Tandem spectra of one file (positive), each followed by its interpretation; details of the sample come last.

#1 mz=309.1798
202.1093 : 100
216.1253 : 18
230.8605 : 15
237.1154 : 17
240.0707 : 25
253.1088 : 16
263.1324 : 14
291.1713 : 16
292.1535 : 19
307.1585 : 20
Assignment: Neutral losses: NH3 to 292.1535. Candidate ion formulas, none certain: C16H25N2O4+ (score 0.57, explains 32%). If right, neutral C16H24N2O4, [M+H]+. Assuming C16H25N2O4+: main product ions: 292.1535 C16H22NO4+, 291.1713 C16H23N2O3+. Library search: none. RT = 3.5 min

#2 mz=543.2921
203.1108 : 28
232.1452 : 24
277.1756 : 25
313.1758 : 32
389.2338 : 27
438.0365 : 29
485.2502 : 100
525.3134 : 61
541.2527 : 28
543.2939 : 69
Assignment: Best ion formula, uncertain: C29H44NaO8+. RT = 4.3 min

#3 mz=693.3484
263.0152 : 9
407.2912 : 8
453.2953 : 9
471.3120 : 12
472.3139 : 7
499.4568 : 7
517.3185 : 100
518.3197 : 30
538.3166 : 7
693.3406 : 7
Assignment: Ion formula C36H53O13+; adduct and structure open. A better scan would help confirm this. RT = 4.8 min

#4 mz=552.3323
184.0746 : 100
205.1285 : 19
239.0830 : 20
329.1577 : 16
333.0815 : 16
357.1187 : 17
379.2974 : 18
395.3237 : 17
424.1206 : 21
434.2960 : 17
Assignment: Best ion formula, uncertain: C26H51NO9P+. A better scan would help confirm this. RT = 5.4 min

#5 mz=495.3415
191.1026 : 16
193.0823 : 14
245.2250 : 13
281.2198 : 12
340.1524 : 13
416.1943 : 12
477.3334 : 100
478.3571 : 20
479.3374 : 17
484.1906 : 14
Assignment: Best ion formula, uncertain: C27H47N2O6+. RT = 7.6 min.
Fragment ions: 477.3334 C27H45N2O5+; 245.2250 C18H29+; 193.0823 C6H13N2O5+; 191.1026 C7H15N2O4+

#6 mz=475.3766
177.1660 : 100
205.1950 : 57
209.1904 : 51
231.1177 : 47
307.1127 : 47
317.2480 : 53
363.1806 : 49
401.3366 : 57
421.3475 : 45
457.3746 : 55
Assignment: Best ion formula, uncertain: C30H51O4+. Much of the strong signal is not assigned to this ion. RT = 8.4 min

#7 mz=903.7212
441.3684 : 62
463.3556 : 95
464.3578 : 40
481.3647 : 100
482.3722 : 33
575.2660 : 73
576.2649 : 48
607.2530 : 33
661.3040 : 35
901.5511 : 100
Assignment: Best ion formula, uncertain: C60H96NaO4+. A better scan would help confirm this. RT = 9.0 min

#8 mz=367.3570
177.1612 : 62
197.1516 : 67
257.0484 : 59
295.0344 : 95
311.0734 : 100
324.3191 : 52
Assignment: Best ion formula, uncertain: C24H47O2+. RT = 9.0 min

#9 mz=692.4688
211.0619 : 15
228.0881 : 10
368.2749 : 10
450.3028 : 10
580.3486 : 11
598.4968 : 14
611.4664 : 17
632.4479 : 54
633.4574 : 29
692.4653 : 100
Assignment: Neutral losses: C2H4O2 to 632.4479. No formula scored well. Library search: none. RT = 9.5 min

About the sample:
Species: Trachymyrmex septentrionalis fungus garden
Instrument: maXis
Sample: material: fungus garden; extract: dichloromethane/methanol; method: C18 reversed phase, ESI, maXis Q-TOF
Title: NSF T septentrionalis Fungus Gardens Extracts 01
